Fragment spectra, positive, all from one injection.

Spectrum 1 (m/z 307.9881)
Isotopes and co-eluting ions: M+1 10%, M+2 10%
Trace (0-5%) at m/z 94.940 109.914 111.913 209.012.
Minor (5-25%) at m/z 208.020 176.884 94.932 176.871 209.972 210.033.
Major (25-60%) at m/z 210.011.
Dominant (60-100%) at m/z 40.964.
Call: Likely inorganic or metal-containing ion. Eluted at 4.3 min.

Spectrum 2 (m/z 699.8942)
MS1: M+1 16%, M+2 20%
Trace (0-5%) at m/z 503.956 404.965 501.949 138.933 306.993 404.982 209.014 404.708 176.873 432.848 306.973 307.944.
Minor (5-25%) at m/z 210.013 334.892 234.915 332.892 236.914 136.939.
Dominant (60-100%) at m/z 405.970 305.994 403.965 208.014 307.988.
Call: Likely inorganic or metal-containing ion. Eluted at 4.3 min.

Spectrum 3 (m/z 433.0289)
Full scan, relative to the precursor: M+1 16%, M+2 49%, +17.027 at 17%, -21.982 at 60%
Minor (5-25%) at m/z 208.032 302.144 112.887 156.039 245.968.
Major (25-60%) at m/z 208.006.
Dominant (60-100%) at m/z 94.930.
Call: Likely inorganic or metal-containing ion. Eluted at 4.4 min.

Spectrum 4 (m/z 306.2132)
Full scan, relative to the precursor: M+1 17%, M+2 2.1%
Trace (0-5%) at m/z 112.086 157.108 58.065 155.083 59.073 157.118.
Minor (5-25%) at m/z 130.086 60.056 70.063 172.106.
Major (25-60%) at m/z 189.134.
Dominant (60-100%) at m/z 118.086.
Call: Small ions: 118.086 C5H12NO2+. No confident formula. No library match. Eluted at 4.4 min.

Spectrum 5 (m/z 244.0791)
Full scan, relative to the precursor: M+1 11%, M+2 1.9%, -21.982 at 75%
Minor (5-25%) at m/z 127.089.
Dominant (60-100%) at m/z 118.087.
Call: Likely formula C8H15NO6 ([M+Na]+, ion C8H15NNaO6+). Class: Organooxygen compounds. Another ion of the same compound would help confirm this. Eluted at 4.4 min.

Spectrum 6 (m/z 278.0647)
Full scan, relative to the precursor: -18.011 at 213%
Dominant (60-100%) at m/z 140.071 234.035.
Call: [M+K]+ of C9H13N5O3; probably Dihydrobiopterin, CC(O)C(O)C1=Nc2c([nH]c(N)nc2=O)NC1 or a near isomer. Another ion of the same compound would help confirm this. Eluted at 4.4 min.

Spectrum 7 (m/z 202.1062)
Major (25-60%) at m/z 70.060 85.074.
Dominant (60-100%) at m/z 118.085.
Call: [M+H-H2O]+ of C9H17NO5; a weak lead is pantothenic acid, CC(C)(CO)C(O)C(=O)NCCC(=O)O or something close to it. Another ion of the same compound would help confirm this. Eluted at 4.4 min.

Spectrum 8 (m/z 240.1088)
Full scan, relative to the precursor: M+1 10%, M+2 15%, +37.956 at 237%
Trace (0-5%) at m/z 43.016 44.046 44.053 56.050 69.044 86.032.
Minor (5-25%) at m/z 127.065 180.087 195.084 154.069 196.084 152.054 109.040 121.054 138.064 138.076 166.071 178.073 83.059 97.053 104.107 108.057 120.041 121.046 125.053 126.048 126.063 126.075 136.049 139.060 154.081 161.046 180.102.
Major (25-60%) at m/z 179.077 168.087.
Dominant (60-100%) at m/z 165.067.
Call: Precursor loses C2H4O2 to 180.087. Best ion formula, uncertain: C9H14N5O3+. A better scan would help confirm this. Eluted at 4.4 min.

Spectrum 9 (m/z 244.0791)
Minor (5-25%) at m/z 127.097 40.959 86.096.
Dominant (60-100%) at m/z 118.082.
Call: The ion is C8H15NNaO6+. Another ion of the same compound would help confirm this. Much of the strong signal is not assigned to this ion. Eluted at 4.4 min.

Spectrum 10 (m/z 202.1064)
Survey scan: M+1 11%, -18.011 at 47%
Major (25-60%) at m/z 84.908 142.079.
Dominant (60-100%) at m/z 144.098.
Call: The ion is C9H16NO4+. A better scan would help confirm this. Much of the strong signal is not assigned to this ion. Eluted at 4.5 min.

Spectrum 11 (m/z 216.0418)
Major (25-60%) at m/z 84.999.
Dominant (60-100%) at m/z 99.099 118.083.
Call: Best ion formula, uncertain: C10H11KNO2+. Another ion of the same compound would help confirm this. Much of the strong signal is not assigned to this ion. Eluted at 4.5 min.

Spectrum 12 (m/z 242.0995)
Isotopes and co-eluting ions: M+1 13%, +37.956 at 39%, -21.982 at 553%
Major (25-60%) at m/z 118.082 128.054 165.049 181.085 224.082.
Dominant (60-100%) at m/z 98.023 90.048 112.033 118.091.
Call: The ion is C9H17NNaO5+. Another ion of the same compound would help confirm this. Eluted at 4.5 min.

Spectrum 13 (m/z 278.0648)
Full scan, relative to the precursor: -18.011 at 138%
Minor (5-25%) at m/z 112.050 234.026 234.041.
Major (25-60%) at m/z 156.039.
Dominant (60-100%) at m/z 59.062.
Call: Best ion formula, uncertain: C9H13KN5O3+. Another ion of the same compound would help confirm this. Eluted at 4.5 min.

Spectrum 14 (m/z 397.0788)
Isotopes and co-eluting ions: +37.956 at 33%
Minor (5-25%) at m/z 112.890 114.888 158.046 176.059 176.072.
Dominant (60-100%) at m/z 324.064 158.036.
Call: Formula candidates: C21H14N2NaO5+ (77% of fragment height). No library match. Eluted at 4.5 min.

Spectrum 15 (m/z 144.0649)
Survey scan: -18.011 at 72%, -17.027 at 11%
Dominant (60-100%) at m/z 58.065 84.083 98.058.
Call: Precursor loses C3H2O3 to 58.065. The ion is C6H10NO3+. Eluted at 4.5 min.

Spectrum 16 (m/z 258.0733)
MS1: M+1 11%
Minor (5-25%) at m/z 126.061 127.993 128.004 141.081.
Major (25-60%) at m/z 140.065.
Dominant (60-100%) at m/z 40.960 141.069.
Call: The ion is C9H17KNO5+. Another ion of the same compound would help confirm this. Much of the strong signal is not assigned to this ion. Eluted at 4.5 min.

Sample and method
Species: Homo sapiens
Mass spectrometer: ABI Sciex 6600 TripleTOF
Strain: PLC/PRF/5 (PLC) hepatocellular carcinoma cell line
Material: Cultured cells
Genotype: circLARP2 knockout
Run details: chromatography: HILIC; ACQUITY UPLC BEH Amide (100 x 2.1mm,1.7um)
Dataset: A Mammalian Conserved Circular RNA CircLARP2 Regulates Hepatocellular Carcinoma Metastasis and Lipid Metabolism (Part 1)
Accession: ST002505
